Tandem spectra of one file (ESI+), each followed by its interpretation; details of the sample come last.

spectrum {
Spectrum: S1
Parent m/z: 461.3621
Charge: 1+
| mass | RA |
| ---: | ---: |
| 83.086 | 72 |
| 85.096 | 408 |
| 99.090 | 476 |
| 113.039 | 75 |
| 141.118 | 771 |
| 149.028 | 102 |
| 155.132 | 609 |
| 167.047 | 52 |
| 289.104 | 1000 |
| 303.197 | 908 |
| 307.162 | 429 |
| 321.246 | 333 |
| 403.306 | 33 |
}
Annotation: By mass alone: 113.039 C9H5+, 83.086 C6H11+. Formula: undetermined. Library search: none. Observed at 5309 s.

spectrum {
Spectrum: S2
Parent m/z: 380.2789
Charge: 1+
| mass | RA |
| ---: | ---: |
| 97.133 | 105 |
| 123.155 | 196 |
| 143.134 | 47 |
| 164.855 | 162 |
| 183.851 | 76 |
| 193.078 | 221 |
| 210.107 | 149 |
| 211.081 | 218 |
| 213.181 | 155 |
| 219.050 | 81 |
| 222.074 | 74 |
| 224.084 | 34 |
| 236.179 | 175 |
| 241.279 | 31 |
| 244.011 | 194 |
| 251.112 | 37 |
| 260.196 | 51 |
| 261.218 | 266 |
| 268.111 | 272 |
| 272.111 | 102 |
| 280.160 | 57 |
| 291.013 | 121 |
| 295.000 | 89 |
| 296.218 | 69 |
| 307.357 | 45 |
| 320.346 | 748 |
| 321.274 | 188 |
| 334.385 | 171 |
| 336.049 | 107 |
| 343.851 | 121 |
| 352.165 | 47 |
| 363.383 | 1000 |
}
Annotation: Tentative composition C22H38NO4+. Some main peaks are unassigned, so the spectrum may be mixed. Observed at 5305 s.

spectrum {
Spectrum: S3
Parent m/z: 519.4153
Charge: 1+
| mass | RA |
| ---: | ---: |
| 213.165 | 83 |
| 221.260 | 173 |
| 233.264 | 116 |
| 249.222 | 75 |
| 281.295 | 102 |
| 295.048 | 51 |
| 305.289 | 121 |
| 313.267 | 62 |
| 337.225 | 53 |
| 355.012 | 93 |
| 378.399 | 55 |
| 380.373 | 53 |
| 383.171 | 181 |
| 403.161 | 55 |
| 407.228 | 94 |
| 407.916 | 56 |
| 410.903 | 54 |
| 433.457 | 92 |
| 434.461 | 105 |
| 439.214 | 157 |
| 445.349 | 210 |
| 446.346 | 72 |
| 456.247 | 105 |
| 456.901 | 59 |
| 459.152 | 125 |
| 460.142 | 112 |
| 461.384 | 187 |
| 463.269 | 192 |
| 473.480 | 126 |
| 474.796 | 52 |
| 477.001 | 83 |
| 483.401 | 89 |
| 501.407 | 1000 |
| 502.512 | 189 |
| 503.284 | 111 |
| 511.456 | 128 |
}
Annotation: Tentative composition C31H55N2O4+. Observed at 5311 s.

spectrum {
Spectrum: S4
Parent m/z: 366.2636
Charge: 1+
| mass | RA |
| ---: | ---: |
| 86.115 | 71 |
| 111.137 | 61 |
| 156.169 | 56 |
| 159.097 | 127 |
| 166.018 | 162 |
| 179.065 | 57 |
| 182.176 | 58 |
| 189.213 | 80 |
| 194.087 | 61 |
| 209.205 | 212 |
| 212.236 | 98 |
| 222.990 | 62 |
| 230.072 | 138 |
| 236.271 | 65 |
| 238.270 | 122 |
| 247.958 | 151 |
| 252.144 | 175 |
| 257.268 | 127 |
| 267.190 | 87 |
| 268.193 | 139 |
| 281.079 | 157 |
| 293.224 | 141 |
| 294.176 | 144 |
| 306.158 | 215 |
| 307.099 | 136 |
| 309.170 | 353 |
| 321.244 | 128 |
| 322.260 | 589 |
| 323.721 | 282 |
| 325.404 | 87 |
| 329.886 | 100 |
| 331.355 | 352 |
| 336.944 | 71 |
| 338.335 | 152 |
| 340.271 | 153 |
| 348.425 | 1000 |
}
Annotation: Tentative composition C21H36NO4+. Some main peaks are unassigned, so the spectrum may be mixed. Observed at 5317 s.

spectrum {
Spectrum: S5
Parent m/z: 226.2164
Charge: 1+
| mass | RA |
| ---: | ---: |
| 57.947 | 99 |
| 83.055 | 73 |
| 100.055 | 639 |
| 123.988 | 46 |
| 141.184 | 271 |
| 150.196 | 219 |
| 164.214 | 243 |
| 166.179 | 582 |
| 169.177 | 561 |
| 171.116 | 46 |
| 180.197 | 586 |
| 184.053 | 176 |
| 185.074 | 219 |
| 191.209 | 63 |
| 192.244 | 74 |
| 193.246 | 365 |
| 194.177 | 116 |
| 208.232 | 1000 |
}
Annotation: Tentative composition C14H28NO+. This ion alone may not settle the call. Some main peaks are unassigned, so the spectrum may be mixed. Observed at 5341 s.

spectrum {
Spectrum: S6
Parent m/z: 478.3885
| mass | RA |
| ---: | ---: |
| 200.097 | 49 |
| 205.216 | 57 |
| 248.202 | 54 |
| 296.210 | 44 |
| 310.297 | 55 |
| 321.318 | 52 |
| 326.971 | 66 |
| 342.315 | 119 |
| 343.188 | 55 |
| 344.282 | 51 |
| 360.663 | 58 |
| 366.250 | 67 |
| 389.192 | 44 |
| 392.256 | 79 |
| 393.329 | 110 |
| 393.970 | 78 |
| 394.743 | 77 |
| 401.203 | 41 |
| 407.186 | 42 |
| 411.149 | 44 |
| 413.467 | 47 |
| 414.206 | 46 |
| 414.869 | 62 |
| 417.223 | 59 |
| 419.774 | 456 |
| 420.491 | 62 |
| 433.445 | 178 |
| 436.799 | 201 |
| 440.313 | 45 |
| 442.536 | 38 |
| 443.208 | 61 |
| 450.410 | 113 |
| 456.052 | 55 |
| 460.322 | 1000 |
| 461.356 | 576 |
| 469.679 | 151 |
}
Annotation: Tentative composition C29H52NO4+. A better scan would help confirm this. Some main peaks are unassigned, so the spectrum may be mixed. Observed at 5334 s.

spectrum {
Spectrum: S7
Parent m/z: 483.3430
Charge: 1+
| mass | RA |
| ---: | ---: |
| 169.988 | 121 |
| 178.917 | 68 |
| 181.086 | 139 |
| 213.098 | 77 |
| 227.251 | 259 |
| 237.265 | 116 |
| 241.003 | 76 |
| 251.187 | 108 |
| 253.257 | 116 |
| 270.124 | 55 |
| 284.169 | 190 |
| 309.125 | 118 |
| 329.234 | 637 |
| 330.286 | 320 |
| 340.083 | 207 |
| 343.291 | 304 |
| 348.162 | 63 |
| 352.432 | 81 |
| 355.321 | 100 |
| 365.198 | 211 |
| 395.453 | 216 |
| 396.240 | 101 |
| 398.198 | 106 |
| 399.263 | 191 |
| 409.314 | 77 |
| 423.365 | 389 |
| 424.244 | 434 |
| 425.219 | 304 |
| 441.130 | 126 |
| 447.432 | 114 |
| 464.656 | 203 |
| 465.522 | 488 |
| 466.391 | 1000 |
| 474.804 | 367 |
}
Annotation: Tentative composition C29H48NaO4+. A better scan would help confirm this. Observed at 5330 s.

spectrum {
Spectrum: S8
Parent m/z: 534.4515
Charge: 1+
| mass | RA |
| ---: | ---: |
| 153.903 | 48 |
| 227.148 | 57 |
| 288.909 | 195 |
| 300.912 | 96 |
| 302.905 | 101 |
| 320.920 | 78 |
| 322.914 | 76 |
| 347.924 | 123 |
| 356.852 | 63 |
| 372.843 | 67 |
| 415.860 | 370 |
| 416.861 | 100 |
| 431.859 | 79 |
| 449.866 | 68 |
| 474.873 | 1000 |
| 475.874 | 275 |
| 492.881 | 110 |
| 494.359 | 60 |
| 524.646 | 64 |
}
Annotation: Tentative composition C33H60NO4+. A better scan would help confirm this. Observed at 5282 s.

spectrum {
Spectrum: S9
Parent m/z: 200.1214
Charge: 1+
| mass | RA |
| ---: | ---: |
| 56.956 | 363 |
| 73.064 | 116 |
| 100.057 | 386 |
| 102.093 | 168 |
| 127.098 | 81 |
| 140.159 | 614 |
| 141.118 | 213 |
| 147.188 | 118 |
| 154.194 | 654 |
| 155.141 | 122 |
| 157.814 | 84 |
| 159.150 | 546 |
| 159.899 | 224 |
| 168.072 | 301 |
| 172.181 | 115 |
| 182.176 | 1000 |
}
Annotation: Formula: undetermined. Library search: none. Observed at 5327 s.

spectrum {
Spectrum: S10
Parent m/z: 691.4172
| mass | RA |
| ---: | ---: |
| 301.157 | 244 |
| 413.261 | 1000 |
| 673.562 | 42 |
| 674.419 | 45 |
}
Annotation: Tentative composition C40H60NaO8+. A better scan would help confirm this. Some main peaks are unassigned, so the spectrum may be mixed. Observed at 5345 s.

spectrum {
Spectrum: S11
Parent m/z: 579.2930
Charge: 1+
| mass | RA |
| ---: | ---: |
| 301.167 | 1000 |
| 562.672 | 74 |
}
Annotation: Tentative composition C32H44NaO8+. A better scan would help confirm this. Observed at 5319 s.

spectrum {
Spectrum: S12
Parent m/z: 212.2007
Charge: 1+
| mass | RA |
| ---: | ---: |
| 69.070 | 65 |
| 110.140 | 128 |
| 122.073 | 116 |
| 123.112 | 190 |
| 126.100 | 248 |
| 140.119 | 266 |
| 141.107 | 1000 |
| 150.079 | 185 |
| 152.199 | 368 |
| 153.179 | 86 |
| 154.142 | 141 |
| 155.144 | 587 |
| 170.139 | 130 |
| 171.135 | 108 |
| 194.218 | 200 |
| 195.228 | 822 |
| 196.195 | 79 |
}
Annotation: Tentative composition C13H26NO+. Some main peaks are unassigned, so the spectrum may be mixed. Observed at 5303 s.

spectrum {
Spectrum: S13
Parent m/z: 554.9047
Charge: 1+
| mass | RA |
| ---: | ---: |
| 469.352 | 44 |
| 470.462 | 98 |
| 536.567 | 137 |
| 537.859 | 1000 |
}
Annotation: Reads as inorganic or metal-containing ion. Observed at 5339 s.

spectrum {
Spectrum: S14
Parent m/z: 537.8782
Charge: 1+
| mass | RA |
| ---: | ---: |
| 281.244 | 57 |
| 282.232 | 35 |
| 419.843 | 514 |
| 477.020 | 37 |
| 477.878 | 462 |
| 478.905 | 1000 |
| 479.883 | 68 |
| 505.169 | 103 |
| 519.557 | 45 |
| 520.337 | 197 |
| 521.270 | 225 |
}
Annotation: Reads as inorganic or metal-containing ion. A better scan would help confirm this. Observed at 5338 s.

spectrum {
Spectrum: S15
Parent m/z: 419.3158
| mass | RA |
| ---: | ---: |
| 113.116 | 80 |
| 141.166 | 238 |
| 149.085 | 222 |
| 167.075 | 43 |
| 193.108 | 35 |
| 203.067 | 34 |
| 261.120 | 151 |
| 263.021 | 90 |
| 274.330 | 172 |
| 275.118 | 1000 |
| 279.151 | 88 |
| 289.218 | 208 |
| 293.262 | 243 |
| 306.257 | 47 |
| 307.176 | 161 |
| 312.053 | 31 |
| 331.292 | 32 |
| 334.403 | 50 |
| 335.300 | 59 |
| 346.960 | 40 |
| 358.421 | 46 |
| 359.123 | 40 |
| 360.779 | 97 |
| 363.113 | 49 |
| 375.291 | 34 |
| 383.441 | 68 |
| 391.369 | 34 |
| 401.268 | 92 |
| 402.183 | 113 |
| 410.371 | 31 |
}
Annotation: Tentative composition C26H43O4+. Some main peaks are unassigned, so the spectrum may be mixed. Observed at 5313 s.

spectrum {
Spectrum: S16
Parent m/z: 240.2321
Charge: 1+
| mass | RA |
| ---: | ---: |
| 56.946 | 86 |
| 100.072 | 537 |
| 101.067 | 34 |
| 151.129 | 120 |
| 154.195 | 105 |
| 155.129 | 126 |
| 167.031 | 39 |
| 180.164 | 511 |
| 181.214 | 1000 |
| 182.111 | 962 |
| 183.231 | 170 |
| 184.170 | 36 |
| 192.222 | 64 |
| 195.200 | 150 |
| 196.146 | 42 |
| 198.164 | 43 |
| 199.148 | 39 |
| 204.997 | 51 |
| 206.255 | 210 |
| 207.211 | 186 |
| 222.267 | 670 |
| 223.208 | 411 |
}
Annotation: Tentative composition C15H30NO+. A better scan would help confirm this. Some main peaks are unassigned, so the spectrum may be mixed. Observed at 5286 s.

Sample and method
Organism: Homo sapiens
Mass spectrometer: LTQ Orbitrap Velos
Sample: extract: MPLEx chloroform phase (lipids); time: 48 h; treatment: mock infection; material: primary human microvascular endothelial cells; method: lipidomics, positive mode, HSS T3 column, LTQ Orbitrap Velos
Project: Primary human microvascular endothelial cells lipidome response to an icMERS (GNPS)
